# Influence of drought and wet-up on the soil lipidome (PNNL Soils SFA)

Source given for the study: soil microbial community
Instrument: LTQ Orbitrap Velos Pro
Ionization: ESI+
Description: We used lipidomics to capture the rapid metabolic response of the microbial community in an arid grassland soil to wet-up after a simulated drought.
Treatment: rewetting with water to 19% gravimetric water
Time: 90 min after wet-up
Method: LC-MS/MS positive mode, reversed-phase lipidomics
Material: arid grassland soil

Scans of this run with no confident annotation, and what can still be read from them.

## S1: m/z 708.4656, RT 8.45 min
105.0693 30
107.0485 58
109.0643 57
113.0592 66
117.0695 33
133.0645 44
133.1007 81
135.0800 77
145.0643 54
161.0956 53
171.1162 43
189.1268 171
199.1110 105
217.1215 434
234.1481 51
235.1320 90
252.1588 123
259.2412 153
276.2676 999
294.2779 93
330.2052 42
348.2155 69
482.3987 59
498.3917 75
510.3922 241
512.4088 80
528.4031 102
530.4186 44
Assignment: Best ion formula, uncertain: C39H66NO10+. Confidence 0.74.
Assigned peaks: 107.0485 C7H7O+ | 109.0643 C7H9O+ | 113.0592 C6H9O2+ | 133.0645 C9H9O+ | 133.1007 C10H13+ | 135.0800 C9H11O+ | 145.0643 C10H9O+ | 161.0956 C11H13O+ | 171.1162 C13H15+ | 189.1268 C13H17O+ | 199.1110 C14H15O+ | 217.1215 C14H17O2+ | 234.1481 C14H20NO2+ | 235.1320 C14H19O3+ | 252.1588 C14H22NO3+ | 259.2412 C19H31+ | 276.2676 C19H34N+ | 294.2779 C19H36NO+ | 330.2052 C20H28NO3+ | 348.2155 C20H30NO4+ | 482.3987 C32H52NO2+ | 498.3917 C32H52NO3+ | 510.3922 C33H52NO3+ loss of C6H14O7 | 512.4088 C33H54NO3+ loss of C6H12O7 | 528.4031 C33H54NO4+ loss of C6H12O6 | 530.4186 C33H56NO4+ loss of C6H10O6

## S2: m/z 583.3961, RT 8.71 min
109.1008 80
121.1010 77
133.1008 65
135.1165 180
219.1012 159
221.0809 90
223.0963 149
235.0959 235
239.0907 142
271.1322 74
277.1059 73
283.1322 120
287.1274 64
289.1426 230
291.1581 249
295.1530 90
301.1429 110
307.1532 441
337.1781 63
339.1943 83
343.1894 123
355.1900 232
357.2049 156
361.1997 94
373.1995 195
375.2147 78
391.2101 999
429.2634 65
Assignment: Likely formula C36H54O6 ([M+H]+, ion C36H55O6+). Confidence 0.89.
Assigned peaks: 109.1008 C8H13+ | 121.1010 C9H13+ | 133.1008 C10H13+ | 135.1165 C10H15+ | 219.1012 C13H15O3+ | 221.0809 C12H13O4+ | 223.0963 C12H15O4+ | 235.0959 C13H15O4+ | 239.0907 C12H15O5+ | 271.1322 C17H19O3+ | 277.1059 C15H17O5+ | 283.1322 C18H19O3+ | 287.1274 C17H19O4+ | 289.1426 C17H21O4+ | 291.1581 C17H23O4+ | 295.1530 C16H23O5+ | 301.1429 C18H21O4+ | 307.1532 C17H23O5+ | 337.1781 C22H25O3+ | 339.1943 C22H27O3+ | 343.1894 C21H27O4+ | 355.1900 C22H27O4+ | 357.2049 C22H29O4+ | 361.1997 C21H29O5+ | 373.1995 C22H29O5+ | 375.2147 C22H31O5+ | 391.2101 C22H31O6+ loss of C14H24 | 429.2634 C26H37O5+ loss of C10H18O

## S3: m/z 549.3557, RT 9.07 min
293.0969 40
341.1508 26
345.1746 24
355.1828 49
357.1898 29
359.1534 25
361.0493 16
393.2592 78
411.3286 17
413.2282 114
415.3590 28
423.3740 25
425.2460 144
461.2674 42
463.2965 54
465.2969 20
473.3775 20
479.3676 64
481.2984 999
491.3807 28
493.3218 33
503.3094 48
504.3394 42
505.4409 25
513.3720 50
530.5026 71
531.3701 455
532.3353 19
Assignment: Best ion formula, uncertain: C36H45N4O+.

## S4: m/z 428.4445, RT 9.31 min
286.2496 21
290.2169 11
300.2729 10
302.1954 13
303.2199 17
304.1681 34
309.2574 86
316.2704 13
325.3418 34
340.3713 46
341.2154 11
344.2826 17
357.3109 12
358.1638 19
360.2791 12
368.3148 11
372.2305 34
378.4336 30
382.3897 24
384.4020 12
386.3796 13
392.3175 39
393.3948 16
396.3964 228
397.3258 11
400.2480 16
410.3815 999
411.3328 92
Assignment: Best ion formula, uncertain: C27H58NO2+.

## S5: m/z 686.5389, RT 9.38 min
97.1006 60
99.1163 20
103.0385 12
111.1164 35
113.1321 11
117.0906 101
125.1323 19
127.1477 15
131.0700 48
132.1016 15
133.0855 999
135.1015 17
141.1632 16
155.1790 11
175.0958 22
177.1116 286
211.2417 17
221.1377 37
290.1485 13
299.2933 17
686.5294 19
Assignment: Tentatively CCCCCCCCCCCCCCCOCCOCCOCCOCCOCCOCCOCCOCCOCCOCCO or a related isomer (C35H72O11, [M+NH4]+). Likely class: Organooxygen compounds. Confidence 0.52.
Structure candidates for C35H72O11 [M+NH4]+, most likely first: 0.52 CCCCCCCCCCCCCCCOCCOCCOCCOCCOCCOCCOCCOCCOCCOCCO | 0.48 something else
Assigned peaks: 97.1006 C7H13+ | 117.0906 C6H13O2+ | 131.0700 C6H11O3+ | 133.0855 C6H13O3+ | 177.1116 C8H17O4+

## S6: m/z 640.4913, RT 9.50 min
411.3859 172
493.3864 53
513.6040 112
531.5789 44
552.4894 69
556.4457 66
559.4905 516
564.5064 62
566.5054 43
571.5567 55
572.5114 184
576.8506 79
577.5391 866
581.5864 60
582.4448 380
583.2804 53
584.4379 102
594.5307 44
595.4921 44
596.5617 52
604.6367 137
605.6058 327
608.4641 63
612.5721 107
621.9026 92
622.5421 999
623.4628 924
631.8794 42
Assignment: Best ion formula, uncertain: C40H66NO5+. Much of the strong signal is not assigned to this ion.

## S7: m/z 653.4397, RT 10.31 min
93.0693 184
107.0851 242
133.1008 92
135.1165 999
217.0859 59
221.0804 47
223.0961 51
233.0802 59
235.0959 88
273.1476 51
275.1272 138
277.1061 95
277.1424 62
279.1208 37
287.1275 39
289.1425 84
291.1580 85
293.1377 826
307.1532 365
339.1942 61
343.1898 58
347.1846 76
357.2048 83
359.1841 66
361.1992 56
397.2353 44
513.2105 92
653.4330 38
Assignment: Ranked ion formulas (unconfirmed): C40H61O7+, score 0.52. If right, neutral C40H60O7, [M+H]+. Assuming C40H61O7+: fragment formulas: 397.2353 C25H33O4+, 361.1992 C21H29O5+, 359.1841 C21H27O5+, 357.2048 C22H29O4+, 347.1846 C20H27O5+, 343.1898 C21H27O4+, 339.1942 C22H27O3+, 307.1532 C17H23O5+, 293.1377 C16H21O5+, 291.1580 C17H23O4+, 289.1425 C17H21O4+, 277.1424 C16H21O4+, 277.1061 C15H17O5+, 275.1272 C16H19O4+, 273.1476 C17H21O3+, 235.0959 C13H15O4+, 233.0802 C13H13O4+, 223.0961 C12H15O4+, 221.0804 C12H13O4+, 217.0859 C13H13O3+, 135.1165 C10H15+, 133.1008 C10H13+, 107.0851 C8H11+, 93.0693 C7H9+.

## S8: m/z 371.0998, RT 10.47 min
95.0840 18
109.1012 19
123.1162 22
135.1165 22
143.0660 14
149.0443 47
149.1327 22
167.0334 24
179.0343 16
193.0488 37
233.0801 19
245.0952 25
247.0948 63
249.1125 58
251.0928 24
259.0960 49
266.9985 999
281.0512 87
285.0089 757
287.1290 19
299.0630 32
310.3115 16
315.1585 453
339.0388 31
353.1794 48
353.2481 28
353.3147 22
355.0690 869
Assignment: Reads as siloxane background ion. Confidence 0.95.

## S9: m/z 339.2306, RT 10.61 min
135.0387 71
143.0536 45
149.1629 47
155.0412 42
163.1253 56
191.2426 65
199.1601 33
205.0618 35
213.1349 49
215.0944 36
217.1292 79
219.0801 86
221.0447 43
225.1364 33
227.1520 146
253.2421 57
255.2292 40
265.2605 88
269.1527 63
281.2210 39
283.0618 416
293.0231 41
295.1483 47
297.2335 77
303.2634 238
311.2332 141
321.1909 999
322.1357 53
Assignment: Best ion formula, uncertain: C23H31O2+. May be an in-source fragment. Much of the strong signal is not assigned to this ion.

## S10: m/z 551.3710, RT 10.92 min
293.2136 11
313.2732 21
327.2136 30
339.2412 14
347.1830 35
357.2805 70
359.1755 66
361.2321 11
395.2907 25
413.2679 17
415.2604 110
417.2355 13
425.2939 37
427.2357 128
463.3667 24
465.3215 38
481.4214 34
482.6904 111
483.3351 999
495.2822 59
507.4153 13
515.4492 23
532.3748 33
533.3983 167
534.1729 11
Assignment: Best ion formula, uncertain: C35H51O5+. This scan alone may not settle the call. Much of the strong signal is not assigned to this ion.

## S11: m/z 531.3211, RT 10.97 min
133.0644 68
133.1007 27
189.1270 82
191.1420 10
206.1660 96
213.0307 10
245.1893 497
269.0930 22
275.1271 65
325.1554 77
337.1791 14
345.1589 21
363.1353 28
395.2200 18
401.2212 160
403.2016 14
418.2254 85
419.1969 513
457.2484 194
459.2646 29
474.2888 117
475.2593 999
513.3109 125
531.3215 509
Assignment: Mass differences fit H2O to 513.3109, C4H8 to 475.2593. Ranked ion formulas (unconfirmed): C31H48O5P+, score 0.48.

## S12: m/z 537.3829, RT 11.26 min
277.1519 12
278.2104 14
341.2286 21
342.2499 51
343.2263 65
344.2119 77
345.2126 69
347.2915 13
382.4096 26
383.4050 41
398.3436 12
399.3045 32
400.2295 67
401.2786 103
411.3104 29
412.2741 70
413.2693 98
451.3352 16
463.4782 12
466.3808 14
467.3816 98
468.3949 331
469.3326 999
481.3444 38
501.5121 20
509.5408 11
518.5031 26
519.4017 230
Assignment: Best ion formula, uncertain: C35H51O4+. What was isolated is the M+2 isotope of that ion.

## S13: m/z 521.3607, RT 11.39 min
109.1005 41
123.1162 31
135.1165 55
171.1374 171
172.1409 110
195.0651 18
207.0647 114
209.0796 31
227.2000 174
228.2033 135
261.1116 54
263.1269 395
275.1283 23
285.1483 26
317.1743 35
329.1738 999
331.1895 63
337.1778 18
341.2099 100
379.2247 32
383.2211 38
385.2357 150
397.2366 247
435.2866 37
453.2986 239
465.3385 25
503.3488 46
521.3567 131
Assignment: Mass differences fit C5H8 to 453.2986. Ranked ion formulas (unconfirmed): C34H49O4+, score 0.86; C26H53N2O6S+, score 0.11. Assuming C34H49O4+: fragments: 503.3488 C34H47O3+, 453.2986 C29H41O4+, 397.2366 C25H33O4+, 385.2357 C24H33O4+, 341.2099 C22H29O3+, 331.1895 C20H27O4+, 329.1738 C20H25O4+, 263.1269 C15H19O4+, 261.1116 C15H17O4+, 227.2000 C14H27O2+, 207.0647 C11H11O4+, 171.1374 C10H19O2+, 135.1165 C10H15+, 109.1005 C8H13+.

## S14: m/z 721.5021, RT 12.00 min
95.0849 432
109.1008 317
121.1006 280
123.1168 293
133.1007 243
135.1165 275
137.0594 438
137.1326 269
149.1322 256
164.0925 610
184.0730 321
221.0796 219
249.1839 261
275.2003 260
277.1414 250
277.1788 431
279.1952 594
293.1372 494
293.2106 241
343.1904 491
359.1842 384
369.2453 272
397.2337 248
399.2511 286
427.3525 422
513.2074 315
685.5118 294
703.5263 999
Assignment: Small ions: 164.0925 C7H10N5+, 149.1322 C11H17+, 137.1326 C10H17+, 135.1165 C10H15+, 133.1007 C10H13+, 123.1168 C9H15+, 121.1006 C9H13+, 109.1008 C8H13+, 95.0849 C7H11+.

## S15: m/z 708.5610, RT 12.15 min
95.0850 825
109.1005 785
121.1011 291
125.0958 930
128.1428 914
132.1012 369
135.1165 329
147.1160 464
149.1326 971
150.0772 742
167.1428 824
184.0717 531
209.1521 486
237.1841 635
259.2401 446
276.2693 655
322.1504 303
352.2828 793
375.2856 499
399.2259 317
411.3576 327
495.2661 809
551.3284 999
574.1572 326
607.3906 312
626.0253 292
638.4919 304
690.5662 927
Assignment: Small ions: 167.1428 C11H19O+, 149.1326 C11H17+, 147.1160 C11H15+, 135.1165 C10H15+, 128.1428 C8H18N+, 125.0958 C8H13O+, 121.1011 C9H13+, 109.1005 C8H13+, 95.0850 C7H11+.

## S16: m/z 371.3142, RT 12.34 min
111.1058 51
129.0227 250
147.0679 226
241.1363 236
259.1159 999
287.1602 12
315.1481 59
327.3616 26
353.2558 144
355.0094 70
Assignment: Composition C22H43O4+; not identified further. This scan alone may not settle the call. Much of the strong signal is not assigned to this ion.

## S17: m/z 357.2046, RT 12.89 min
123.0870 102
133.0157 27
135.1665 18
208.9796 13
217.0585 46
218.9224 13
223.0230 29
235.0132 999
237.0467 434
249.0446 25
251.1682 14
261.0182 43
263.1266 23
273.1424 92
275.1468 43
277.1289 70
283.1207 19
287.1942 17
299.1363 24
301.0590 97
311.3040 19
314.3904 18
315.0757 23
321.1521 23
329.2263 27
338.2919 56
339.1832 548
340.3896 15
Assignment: Composition C22H29O4+; not identified further. This scan alone may not settle the call. Much of the strong signal is not assigned to this ion.

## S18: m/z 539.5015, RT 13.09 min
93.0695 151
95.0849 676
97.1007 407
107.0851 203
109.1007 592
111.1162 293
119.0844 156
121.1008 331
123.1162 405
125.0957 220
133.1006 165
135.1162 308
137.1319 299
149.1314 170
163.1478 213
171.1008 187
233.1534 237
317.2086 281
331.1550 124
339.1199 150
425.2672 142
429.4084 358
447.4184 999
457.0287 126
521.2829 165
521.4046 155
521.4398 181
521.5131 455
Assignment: Best ion formula, uncertain: C34H67O4+. Confidence 0.67.
Assigned peaks: 93.0695 C7H9+ | 95.0849 C7H11+ | 97.1007 C7H13+ | 107.0851 C8H11+ | 109.1007 C8H13+ | 111.1162 C8H15+ | 119.0844 C9H11+ | 121.1008 C9H13+ | 123.1162 C9H15+ | 125.0957 C8H13O+ | 133.1006 C10H13+ | 135.1162 C10H15+ | 137.1319 C10H17+ | 149.1314 C11H17+ | 163.1478 C12H19+ | 171.1008 C9H15O3+

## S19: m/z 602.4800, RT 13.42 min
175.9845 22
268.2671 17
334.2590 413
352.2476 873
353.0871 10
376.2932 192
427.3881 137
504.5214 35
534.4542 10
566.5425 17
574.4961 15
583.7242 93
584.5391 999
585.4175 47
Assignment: Best ion formula, uncertain: C34H68NO5S+. Another ion of the same compound would help confirm this. Much of the strong signal is not assigned to this ion.
